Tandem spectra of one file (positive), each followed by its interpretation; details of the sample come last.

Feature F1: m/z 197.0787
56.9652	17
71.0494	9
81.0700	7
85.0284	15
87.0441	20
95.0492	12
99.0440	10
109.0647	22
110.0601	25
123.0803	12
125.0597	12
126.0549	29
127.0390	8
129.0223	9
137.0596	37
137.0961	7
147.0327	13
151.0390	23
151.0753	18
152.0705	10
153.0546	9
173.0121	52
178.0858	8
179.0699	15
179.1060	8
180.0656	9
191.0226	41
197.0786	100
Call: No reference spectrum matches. No formula scored well. Small ions: 87.0441 C4H7O2+, 85.0284 C4H5O2+, 81.0700 C6H9+, 71.0494 C4H7O+. Retention time: 0.4 min.

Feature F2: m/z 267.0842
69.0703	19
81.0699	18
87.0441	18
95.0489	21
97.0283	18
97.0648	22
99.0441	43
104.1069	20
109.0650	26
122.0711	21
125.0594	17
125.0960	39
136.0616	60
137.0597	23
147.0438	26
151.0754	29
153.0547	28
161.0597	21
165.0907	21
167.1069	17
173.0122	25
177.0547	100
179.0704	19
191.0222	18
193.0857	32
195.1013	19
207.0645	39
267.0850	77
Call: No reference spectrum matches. No formula scored well. Neutral losses: C2H4O2 to 207.0645. Small ions: 122.0711 C6H8N3+, 109.0650 C7H9O+, 104.1069 C5H14NO+, 87.0441 C4H7O2+, 81.0699 C6H9+, 69.0703 C5H9+. Retention time: 0.4 min.

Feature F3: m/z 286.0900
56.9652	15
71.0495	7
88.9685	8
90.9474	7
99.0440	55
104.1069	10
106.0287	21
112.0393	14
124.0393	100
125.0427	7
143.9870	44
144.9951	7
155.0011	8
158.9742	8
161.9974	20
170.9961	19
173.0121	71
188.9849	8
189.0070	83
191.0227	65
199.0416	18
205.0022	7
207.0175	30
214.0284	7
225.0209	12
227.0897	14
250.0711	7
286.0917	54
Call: Ion formula probably C12H16NO7+. A better scan would help confirm this. Retention time: 0.5 min.

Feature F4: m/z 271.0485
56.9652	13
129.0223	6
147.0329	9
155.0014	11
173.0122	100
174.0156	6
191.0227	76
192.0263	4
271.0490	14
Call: Likely metal adduct ion. (p = 0.67). Retention time: 0.5 min.

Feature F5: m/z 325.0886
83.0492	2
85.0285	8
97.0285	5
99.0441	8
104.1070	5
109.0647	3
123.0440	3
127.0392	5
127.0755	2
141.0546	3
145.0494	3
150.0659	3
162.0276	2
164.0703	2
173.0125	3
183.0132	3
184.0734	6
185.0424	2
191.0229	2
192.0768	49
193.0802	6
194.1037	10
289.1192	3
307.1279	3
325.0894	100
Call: Ion formula probably C13H18NaO8+. (p = 0.70). Retention time: 0.5 min.
Peaks: 325.0894: precursor; 185.0424: C6H10NaO5+; 184.0734: C9H12O4+•; 183.0132: C4H7O8+; 145.0494: C6H9O4+; 141.0546: C7H9O3+; 127.0755: C7H11O2+; 127.0392: C6H7O3+; 123.0440: C7H7O2+; 109.0647: C7H9O+; 99.0441: C5H7O2+; 97.0285: C5H5O2+; 85.0285: C4H5O2+; 83.0492: C5H7O+

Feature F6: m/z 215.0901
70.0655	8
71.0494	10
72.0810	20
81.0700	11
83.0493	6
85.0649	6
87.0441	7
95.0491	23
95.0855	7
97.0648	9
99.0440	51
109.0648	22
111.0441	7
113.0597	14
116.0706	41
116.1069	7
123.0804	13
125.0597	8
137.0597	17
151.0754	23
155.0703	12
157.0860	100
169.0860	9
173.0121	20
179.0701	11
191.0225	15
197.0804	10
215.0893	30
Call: Ion formula probably C10H15O5+. This spectrum alone may not be enough to confirm it. (p = 0.72). Retention time: 0.5 min.
Peaks: 215.0893: precursor; 197.0804: C10H13O4+ (H2O lost); 179.0701: C10H11O3+ (2 H2O lost); 169.0860: C9H13O3+ (CH2O2 lost); 157.0860: C8H13O3+ (C2H2O2 lost); 155.0703: C8H11O3+ (C2H4O2 lost); 151.0754: C9H11O2+ (CH2O2 + H2O lost); 137.0597: C8H9O2+ (C2H6O3 lost); 125.0597: C7H9O2+ (C3H6O3 lost); 113.0597: C6H9O2+; 111.0441: C6H7O2+; 109.0648: C7H9O+; 99.0440: C5H7O2+; 97.0648: C6H9O+; 95.0855: C7H11+; 95.0491: C6H7O+; 87.0441: C4H7O2+; 85.0649: C5H9O+; 83.0493: C5H7O+; 81.0700: C6H9+; 71.0494: C4H7O+

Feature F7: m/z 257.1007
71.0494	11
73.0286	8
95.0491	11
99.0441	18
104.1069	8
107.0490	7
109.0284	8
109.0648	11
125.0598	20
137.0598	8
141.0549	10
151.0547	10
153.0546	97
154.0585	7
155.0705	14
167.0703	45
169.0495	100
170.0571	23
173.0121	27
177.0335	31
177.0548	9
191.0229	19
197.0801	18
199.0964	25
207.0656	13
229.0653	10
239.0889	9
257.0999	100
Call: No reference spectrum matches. Formula candidates: C12H17O6+ (score 0.77, explains 77%). The first would be C12H16O6 as [M+H]+. If C12H17O6+: fragment formulas: 207.0656 C11H11O4+, 199.0964 C10H15O4+, 197.0801 C10H13O4+, 177.0548 C10H9O3+, 169.0495 C8H9O4+, 167.0703 C9H11O3+, 155.0705 C8H11O3+, 153.0546 C8H9O3+, 141.0549 C7H9O3+, 137.0598 C8H9O2+, 125.0598 C7H9O2+, 109.0648 C7H9O+, 109.0284 C6H5O2+, 107.0490 C7H7O+, 99.0441 C5H7O2+, 95.0491 C6H7O+, 73.0286 C3H5O2+, 71.0494 C4H7O+. Neutral losses: C2H4O2 to 197.0801, C5H8O4 to 125.0598, C6H10O5 to 95.0491. Retention time: 0.5 min.

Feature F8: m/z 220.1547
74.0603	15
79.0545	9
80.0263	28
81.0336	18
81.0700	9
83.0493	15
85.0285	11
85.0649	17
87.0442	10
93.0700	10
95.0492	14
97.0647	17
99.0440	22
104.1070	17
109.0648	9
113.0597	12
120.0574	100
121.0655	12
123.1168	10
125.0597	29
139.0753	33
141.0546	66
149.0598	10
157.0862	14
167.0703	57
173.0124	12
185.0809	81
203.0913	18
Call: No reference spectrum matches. No formula scored well. Small ions: 104.1070 C5H14NO+, 87.0442 C4H7O2+, 74.0603 C3H8NO+. Retention time: 0.5 min.

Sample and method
Sample origin: Homo sapiens
MS platform: Q Exactive
Time: day 1
Extract: ethanol-water (9:1)
Method: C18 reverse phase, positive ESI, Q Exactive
Material: oral cavity swab
MassIVE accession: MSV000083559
